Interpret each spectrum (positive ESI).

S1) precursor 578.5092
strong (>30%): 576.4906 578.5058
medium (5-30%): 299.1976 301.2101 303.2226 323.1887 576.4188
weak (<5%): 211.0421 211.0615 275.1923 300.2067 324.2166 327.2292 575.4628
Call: The ion is C34H69NNaO4+. Another ion of the same compound would help confirm this. RT 9.1 min.

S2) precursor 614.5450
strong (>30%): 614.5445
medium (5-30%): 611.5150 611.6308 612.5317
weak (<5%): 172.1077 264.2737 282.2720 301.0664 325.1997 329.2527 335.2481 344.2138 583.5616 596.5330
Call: The ion is C38H73NNaO3+. Another ion of the same compound would help confirm this. RT 10.0 min.

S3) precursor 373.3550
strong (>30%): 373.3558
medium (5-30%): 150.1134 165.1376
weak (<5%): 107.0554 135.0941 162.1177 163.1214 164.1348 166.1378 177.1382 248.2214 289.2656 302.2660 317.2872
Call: Tentative formulas, best first: C25H45N2+ 0.11. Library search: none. RT 9.1 min.

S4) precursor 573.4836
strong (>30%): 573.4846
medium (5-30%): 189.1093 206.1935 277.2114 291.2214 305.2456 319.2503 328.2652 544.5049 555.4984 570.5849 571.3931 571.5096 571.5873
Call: Tentative composition C35H66NaO4+. This scan alone may not settle the call. RT 10.5 min.

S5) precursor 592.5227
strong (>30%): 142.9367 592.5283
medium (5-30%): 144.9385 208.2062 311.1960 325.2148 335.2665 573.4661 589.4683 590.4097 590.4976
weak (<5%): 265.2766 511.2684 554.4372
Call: Tentative composition C35H71NNaO4+. Another ion of the same compound would help confirm this. RT 9.3 min.

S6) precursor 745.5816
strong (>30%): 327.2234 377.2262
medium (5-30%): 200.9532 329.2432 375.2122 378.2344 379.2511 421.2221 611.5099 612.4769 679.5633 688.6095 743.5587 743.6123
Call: Tentative formulas, best first: C41H82N2O7P+ 0.14. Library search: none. RT 10.9 min.

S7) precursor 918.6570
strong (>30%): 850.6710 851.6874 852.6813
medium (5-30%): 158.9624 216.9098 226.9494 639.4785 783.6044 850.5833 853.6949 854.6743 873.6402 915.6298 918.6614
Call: Tentative composition C51H94NNaO9P+. Another ion of the same compound would help confirm this. RT 11.1 min.

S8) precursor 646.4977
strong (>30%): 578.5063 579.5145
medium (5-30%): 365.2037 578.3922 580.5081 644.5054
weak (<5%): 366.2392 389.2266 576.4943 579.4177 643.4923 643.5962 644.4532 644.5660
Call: Tentative composition C37H69NNaO6+. Another ion of the same compound would help confirm this. RT 9.1 min.

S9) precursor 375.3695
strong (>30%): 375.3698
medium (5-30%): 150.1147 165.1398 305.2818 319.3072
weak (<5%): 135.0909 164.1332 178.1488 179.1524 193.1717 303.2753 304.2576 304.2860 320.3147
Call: Neutral losses: C4H8 to 319.3072. Small ions: 165.1398 C10H17N2+. Formula: undetermined. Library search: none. RT 9.5 min.

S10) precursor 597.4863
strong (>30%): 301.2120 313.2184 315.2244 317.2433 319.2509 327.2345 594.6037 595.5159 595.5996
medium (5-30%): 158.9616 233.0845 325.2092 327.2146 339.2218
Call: Tentative composition C37H66NaO4+. This scan alone may not settle the call. RT 10.1 min.

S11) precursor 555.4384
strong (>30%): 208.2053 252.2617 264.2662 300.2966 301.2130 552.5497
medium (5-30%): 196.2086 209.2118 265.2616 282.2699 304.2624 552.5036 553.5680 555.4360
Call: Formula: undetermined. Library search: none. RT 9.2 min.

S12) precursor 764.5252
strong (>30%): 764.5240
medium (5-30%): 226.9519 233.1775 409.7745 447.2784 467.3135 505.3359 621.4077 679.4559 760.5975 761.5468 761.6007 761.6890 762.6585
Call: Tentative composition C43H75NO8P+. This scan alone may not settle the call. RT 11.5 min.

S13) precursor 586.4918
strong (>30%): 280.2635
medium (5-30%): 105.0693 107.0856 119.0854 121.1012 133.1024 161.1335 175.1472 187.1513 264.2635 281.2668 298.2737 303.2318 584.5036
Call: Small ions: 121.1012 C9H13+, 119.0854 C9H11+, 107.0856 C8H11+. Formula: undetermined. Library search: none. RT 9.3 min.

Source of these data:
Source given for the study: animalia
Acquired on: maXis
Preparation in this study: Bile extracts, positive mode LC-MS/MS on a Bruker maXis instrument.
Method: positive mode LC-MS/MS, maXis
Material: bile
Data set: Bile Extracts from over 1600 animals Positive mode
Keywords: Bile Acids, Animals, Bile Salts
